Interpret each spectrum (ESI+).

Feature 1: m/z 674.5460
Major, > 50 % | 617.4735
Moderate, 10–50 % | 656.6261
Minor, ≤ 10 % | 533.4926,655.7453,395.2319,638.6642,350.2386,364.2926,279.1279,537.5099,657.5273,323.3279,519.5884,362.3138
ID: Best ion formula, uncertain: C38H77NO6P+. This scan alone may not settle the call. Observed at 1214 s.

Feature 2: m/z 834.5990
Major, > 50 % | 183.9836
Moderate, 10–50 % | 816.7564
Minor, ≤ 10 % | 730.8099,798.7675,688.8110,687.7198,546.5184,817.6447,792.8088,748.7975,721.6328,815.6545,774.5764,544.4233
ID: Best ion formula, uncertain: C48H85NO8P+. This scan alone may not settle the call. Some main peaks are unassigned, so the spectrum may be mixed. Observed at 1175 s.

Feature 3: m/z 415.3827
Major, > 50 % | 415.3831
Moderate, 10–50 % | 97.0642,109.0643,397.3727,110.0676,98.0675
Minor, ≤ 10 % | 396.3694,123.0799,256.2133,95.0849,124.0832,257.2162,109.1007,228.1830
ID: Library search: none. No formula scored well. Mass differences fit H2O to 397.3727. Small ions: 123.0799 C8H11O+, 109.1007 C8H13+, 109.0643 C7H9O+, 95.0849 C7H11+. Observed at 1218 s.

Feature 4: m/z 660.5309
Major, > 50 % | 97.1006 [C7H13+],111.1164 [C8H15+],95.0850 [C7H11+],109.1008 [C8H13+]
Moderate, 10–50 % | 123.1165 [C9H15+],279.2675 [C19H35O+],173.0206 [C3H10O6P+],125.1321 [C9H17+],137.1322 [C10H17+],155.0101 [C3H8O5P+],98.9836 [H4O4P+]
Minor, ≤ 10 % | 151.1477 [C11H19+],180.0417 [C5H11NO4P+],261.2573 [C19H33+]
ID: Best ion formula, uncertain: C37H75NO6P+. Observed at 1214 s.

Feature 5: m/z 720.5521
Major, > 50 % | 184.0314,378.3146 [C27H40N+]
Moderate, 10–50 % | 379.3056,702.7015,437.4043
Minor, ≤ 10 % | 701.6725,438.5283,660.5814,579.6726,396.3774,662.7361,595.6074,523.5804,184.9975
ID: Best ion formula, uncertain: C39H79NO8P+. Observed at 1165 s.

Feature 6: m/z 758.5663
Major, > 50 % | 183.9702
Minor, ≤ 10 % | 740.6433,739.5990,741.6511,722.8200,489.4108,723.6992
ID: Best ion formula, uncertain: C42H81NO8P+. This scan alone may not settle the call. Some main peaks are unassigned, so the spectrum may be mixed. Observed at 1186 s.

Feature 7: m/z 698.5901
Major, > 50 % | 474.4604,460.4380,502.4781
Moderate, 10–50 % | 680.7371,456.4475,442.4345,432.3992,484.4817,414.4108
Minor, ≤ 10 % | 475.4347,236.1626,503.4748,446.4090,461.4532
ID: Composition C41H80NO7+; not identified further. This scan alone may not settle the call. Observed at 1218 s.

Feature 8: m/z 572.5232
Major, > 50 % | 282.2785 [C18H36NO+],554.5133 [C34H68NO4+ (H2O lost)]
Moderate, 10–50 % | 300.2890 [C18H38NO2+],264.2679 [C18H34N+],536.5024 [C34H66NO3+ (2 H2O lost)],265.2520 [C18H33O+],272.2579 [C16H34NO2+],252.2681 [C17H34N+]
Minor, ≤ 10 % | 318.2996 [C18H40NO3+],518.4929 [C34H64NO2+ (3 H2O lost)],270.2783,314.2686,254.2475,121.1010
ID: A weak lead: Cer 34:0;O4, C34H69NO5, [M+H]+. Observed at 1168 s.

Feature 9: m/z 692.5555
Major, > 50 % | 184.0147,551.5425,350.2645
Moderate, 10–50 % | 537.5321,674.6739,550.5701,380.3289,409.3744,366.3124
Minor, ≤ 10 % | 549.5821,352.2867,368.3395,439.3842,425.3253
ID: A weak lead: PE O-33:0, C38H78NO7P, [M+H]+. Observed at 1167 s.

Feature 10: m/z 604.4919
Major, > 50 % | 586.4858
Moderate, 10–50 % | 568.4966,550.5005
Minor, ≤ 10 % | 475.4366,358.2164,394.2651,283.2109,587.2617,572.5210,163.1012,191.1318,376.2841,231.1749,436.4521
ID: Composition C37H66NO5+; not identified further. This scan alone may not settle the call. Observed at 1205 s.

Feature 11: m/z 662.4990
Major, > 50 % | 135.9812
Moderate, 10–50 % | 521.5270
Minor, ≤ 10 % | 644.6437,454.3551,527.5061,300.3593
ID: Likely inorganic or metal-containing ion. Observed at 1188 s.

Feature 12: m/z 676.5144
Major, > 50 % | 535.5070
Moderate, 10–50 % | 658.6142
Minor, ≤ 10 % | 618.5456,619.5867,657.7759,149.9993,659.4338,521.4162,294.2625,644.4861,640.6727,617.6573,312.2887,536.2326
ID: Likely inorganic or metal-containing ion. This scan alone may not settle the call. Observed at 1219 s.

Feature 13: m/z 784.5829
Major, > 50 % | 183.9997 [C3H7NO6P+]
Moderate, 10–50 % | 766.7054
Minor, ≤ 10 % | 748.7313,502.4101,522.4292,725.5974
ID: Likely the lipid PC 36:3 (C44H82NO8P, [M+H]+). Observed at 1205 s.

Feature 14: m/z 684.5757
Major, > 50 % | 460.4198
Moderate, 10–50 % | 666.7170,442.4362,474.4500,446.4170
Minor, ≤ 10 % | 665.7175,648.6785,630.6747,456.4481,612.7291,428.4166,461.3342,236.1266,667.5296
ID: Composition C40H78NO7+; not identified further. This scan alone may not settle the call. Observed at 1179 s.

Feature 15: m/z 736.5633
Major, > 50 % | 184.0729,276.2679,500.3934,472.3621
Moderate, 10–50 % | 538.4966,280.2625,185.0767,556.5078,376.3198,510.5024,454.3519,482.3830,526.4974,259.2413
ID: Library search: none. Formula candidates: C43H79NO6P+ 0.29. Observed at 1199 s.

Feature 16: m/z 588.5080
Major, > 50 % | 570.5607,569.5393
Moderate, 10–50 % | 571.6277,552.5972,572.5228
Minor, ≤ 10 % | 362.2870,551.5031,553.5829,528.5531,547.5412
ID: Likely inorganic or metal-containing ion. Observed at 1201 s.

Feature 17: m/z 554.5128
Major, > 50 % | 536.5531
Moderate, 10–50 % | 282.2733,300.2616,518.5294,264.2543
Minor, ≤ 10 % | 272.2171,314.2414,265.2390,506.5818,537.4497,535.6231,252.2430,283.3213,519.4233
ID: Best ion formula, uncertain: C34H68NO4+. Some main peaks are unassigned, so the spectrum may be mixed. Observed at 1162 s.

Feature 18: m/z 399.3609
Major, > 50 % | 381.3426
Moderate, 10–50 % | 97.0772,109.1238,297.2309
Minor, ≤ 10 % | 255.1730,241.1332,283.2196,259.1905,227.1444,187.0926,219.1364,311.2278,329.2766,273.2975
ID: Best ion formula, uncertain: C28H47O+. Some main peaks are unassigned, so the spectrum may be mixed. Observed at 1171 s.

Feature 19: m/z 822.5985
Major, > 50 % | 183.9999 [C3H7NO6P+]
Moderate, 10–50 % | 804.7225
Minor, ≤ 10 % | 786.8904,805.7534,660.7460,546.4303,794.8915,516.3359,534.3705,662.6528,776.7483,787.6826
ID: Best ion formula, uncertain: C47H85NO8P+. Observed at 1206 s.

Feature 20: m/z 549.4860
Major, > 50 % | 549.4859 [C35H65O4+ (precursor)]
Moderate, 10–50 % | 95.0850 [C7H11+],109.1008 [C8H13+],357.2051,135.1165 [C10H15+],123.1165 [C9H15+],121.1009 [C9H13+],97.1007 [C7H13+],237.2209 [C16H29O+],137.1322 [C10H17+]
Minor, ≤ 10 % | 239.2365 [C16H31O+],149.1321 [C11H17+],111.1164 [C8H15+],219.2102 [C16H27+]
ID: Best ion formula, uncertain: C35H65O4+. The call may need more than this one scan. Observed at 1165 s.

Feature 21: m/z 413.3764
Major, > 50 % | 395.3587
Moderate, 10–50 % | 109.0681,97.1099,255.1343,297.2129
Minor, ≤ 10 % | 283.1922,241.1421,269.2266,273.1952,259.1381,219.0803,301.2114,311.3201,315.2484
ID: Best ion formula, uncertain: C29H49O+. Some main peaks are unassigned, so the spectrum may be mixed. Observed at 1221 s.

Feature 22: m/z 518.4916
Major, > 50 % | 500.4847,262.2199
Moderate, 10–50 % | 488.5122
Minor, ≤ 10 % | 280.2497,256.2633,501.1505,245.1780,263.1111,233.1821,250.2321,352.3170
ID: Best ion formula, uncertain: C34H64NO2+. This scan alone may not settle the call. Some main peaks are unassigned, so the spectrum may be mixed. Observed at 1216 s.

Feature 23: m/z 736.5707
Major, > 50 % | 556.5652 [C35H74NO3+],538.5536 [C35H72NO2+]
Moderate, 10–50 % | 574.5247,558.5716
Minor, ≤ 10 % | 276.2663,394.3542,718.6354,280.2618 [C18H34NO+],259.2155,184.0288,510.5736,544.5554,376.3489,294.2495
ID: C43H78NO8+; most likely C43H77NO8 as [M+H]+. No structure assigned. This scan alone may not settle the call. Observed at 1190 s.

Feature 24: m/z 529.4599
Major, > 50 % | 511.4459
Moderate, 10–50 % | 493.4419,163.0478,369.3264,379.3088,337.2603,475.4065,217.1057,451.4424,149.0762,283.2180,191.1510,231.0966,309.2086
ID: Composition C35H61O3+; not identified further. This scan alone may not settle the call. Some main peaks are unassigned, so the spectrum may be mixed. Observed at 1186 s.

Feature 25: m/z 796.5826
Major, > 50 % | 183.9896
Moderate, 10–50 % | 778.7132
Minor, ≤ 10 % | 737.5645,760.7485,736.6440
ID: Best ion formula, uncertain: C45H83NO8P+. Some main peaks are unassigned, so the spectrum may be mixed. Observed at 1188 s.

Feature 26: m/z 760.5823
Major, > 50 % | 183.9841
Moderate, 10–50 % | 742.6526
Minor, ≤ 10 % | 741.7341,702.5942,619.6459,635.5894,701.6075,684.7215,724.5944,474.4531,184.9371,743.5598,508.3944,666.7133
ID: Best ion formula, uncertain: C42H83NO8P+. This scan alone may not settle the call. Some main peaks are unassigned, so the spectrum may be mixed. Observed at 1206 s.

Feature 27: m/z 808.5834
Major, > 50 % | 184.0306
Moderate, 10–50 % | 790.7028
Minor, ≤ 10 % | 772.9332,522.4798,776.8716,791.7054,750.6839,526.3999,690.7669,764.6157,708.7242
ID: Likely the lipid PC 38:5 (C46H82NO8P, [M+H]+). Observed at 1169 s.

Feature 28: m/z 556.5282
Major, > 50 % | 311.2935 [C20H39O2+]
Moderate, 10–50 % | 538.5180 [C34H68NO3+ (H2O lost)],556.5291 [C34H70NO4+ (precursor)]
Minor, ≤ 10 % | 284.2943 [C18H38NO+],266.2836 [C18H36N+],520.5074 [C34H66NO2+ (2 H2O lost)],272.2580,300.2892,302.3044,282.2786,283.2623,256.2627
ID: C34H70NO4+; most likely C34H69NO4 as [M+H]+. No structure assigned. Observed at 1222 s.

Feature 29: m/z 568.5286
Major, > 50 % | 550.5184 [C35H68NO3+ (H2O lost)]
Moderate, 10–50 % | 324.3257 [C21H42NO+],306.3148 [C21H40N+],244.2266 [C14H30NO2+],532.5082 [C35H66NO2+ (2 H2O lost)]
Minor, ≤ 10 % | 342.3361,294.3149,95.0851,109.1008,121.1010,226.2162,135.1166,97.1008,256.2628
ID: A weak lead: Cer 35:1;O3, C35H69NO4, [M+H]+. Observed at 1190 s.

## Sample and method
Source given for the study: soil microbial community
MS platform: LTQ Orbitrap Velos Pro
This injection: method: LC-MS/MS positive mode, reversed-phase lipidomics; treatment: rewetting with water to 19% gravimetric water; material: arid grassland soil; time: 180 min after wet-up
Study: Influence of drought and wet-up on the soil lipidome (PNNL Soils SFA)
